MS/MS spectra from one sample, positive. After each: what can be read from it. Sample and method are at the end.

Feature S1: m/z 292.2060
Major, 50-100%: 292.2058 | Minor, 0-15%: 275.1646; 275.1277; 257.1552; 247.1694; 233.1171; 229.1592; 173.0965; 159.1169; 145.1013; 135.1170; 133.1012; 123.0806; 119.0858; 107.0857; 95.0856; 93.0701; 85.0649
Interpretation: By mass alone: 159.1169 C12H15+, 145.1013 C11H13+, 135.1170 C10H15+, 133.1012 C10H13+, 119.0858 C9H11+, 107.0857 C8H11+, 95.0856 C7H11+, 93.0701 C7H9+. RT 8.2 min.

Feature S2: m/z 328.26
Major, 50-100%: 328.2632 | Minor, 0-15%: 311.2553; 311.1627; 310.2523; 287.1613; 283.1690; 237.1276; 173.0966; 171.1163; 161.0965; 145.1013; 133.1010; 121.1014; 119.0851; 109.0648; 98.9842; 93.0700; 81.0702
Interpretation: By mass alone: 121.1014 C9H13+, 93.0700 C7H9+, 81.0702 C6H9+. RT 8.2 min.

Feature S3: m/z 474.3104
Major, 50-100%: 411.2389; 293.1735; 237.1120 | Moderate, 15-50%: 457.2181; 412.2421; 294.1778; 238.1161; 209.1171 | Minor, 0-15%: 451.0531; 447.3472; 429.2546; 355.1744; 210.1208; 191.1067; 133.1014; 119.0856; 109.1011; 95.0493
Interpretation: By mass alone: 133.1014 C10H13+, 119.0856 C9H11+, 109.1011 C8H13+. RT 8.2 min.

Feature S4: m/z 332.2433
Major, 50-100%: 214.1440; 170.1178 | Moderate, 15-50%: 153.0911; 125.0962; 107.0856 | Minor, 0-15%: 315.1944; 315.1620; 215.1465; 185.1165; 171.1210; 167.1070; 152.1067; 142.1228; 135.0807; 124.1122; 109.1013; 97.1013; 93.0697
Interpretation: By mass alone: 124.1122 C8H14N+, 109.1013 C8H13+, 107.0856 C8H11+, 97.1013 C7H13+, 93.0697 C7H9+. RT 8.3 min.

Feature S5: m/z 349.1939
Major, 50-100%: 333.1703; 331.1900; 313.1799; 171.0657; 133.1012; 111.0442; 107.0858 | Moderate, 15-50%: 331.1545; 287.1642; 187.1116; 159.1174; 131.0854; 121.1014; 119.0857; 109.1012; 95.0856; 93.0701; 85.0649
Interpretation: By mass alone: 159.1174 C12H15+, 133.1012 C10H13+, 131.0854 C10H11+, 121.1014 C9H13+, 119.0857 C9H11+, 109.1012 C8H13+, 107.0858 C8H11+, 95.0856 C7H11+, 93.0701 C7H9+. RT 8.3 min.

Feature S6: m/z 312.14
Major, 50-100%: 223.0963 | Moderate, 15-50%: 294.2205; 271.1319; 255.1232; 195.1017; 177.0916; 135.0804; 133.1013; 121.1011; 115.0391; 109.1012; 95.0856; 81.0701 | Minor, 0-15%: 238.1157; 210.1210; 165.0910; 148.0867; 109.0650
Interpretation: By mass alone: 133.1013 C10H13+, 121.1011 C9H13+, 115.0391 C5H7O3+, 109.1012 C8H13+, 95.0856 C7H11+, 81.0701 C6H9+. RT 8.4 min.

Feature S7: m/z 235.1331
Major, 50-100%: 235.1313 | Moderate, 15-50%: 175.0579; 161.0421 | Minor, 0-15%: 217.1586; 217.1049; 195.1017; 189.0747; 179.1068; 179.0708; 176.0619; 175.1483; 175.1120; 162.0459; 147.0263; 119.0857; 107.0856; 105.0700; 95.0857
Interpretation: By mass alone: 119.0857 C9H11+, 107.0856 C8H11+, 105.0700 C8H9+, 95.0857 C7H11+. RT 8.4 min.

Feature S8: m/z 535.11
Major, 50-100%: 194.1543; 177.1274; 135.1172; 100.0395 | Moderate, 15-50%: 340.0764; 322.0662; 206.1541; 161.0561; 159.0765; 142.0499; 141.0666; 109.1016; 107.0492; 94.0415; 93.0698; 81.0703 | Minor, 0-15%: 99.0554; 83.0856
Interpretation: By mass alone: 142.0499 C6H8NO3+, 135.1172 C10H15+, 109.1016 C8H13+, 100.0395 C4H6NO2+, 99.0554 C4H7N2O+, 93.0698 C7H9+, 83.0856 C6H11+, 81.0703 C6H9+. RT 8.4 min.

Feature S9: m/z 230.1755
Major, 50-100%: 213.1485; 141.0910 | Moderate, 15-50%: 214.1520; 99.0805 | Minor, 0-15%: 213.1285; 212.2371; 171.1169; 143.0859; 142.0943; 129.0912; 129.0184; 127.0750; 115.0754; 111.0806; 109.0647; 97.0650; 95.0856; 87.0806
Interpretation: By mass alone: 95.0856 C7H11+. RT 8.6 min.

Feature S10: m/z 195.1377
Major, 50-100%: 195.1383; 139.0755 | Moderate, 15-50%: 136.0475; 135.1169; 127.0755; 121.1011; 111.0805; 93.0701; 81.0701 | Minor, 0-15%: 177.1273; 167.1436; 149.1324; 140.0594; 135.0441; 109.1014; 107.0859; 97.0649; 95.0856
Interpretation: By mass alone: 135.1169 C10H15+, 121.1011 C9H13+, 109.1014 C8H13+, 107.0859 C8H11+, 95.0856 C7H11+, 93.0701 C7H9+, 81.0701 C6H9+. RT 8.7 min.

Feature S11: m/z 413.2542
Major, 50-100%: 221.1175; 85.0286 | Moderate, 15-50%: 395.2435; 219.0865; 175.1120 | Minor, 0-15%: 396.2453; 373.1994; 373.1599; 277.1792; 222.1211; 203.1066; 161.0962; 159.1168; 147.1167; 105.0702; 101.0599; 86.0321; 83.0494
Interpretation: By mass alone: 85.0286 C4H5O2+. RT 8.8 min.

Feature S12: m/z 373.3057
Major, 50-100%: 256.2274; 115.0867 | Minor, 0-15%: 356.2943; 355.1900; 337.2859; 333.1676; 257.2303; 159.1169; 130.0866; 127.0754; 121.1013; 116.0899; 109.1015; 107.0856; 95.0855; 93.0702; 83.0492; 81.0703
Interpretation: By mass alone: 115.0867 C5H11N2O+, 95.0855 C7H11+, 81.0703 C6H9+. RT 8.8 min.

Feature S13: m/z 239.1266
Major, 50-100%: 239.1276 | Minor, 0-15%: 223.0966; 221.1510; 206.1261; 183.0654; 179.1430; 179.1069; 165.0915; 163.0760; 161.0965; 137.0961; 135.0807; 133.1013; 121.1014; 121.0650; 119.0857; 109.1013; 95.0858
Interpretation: By mass alone: 133.1013 C10H13+, 121.1014 C9H13+, 119.0857 C9H11+, 109.1013 C8H13+, 95.0858 C7H11+. RT 8.9 min.

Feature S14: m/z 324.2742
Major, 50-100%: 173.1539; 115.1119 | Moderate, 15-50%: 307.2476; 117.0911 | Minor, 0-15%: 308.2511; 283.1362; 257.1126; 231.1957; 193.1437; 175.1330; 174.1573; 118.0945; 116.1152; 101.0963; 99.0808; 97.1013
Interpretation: By mass alone: 97.1013 C7H13+. RT 9.0 min.

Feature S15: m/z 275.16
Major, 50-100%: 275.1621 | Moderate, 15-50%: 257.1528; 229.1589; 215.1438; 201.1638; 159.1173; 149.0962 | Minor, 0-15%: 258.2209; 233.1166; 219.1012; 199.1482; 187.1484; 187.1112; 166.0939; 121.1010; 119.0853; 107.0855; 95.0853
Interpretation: By mass alone: 159.1173 C12H15+, 107.0855 C8H11+. RT 9.0 min.

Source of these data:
Source given for the study: environmental samples
Instrument: Q Exactive
Study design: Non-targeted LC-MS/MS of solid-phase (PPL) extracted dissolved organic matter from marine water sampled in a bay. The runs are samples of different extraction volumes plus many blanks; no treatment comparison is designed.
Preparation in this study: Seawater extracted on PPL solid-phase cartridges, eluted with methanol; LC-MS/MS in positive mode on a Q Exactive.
Material: seawater dissolved organic matter
Method: positive mode
Extract: PPL solid-phase extraction
Study: Marine DOM Hawaii K-Bay Survey
